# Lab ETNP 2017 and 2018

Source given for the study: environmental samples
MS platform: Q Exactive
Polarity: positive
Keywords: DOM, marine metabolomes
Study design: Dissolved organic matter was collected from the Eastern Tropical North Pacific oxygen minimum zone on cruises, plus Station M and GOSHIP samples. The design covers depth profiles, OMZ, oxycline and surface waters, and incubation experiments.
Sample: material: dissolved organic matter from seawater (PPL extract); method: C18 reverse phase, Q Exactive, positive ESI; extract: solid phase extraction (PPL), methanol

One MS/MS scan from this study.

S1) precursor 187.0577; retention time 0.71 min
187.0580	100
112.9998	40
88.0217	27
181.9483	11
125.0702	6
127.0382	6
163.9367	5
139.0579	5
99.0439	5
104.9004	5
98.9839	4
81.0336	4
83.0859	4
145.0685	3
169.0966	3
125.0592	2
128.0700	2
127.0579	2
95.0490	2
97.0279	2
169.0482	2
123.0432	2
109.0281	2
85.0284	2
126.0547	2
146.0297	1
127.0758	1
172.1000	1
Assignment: Best ion formula, uncertain: C6H12NaO5+. This scan alone may not settle the call.
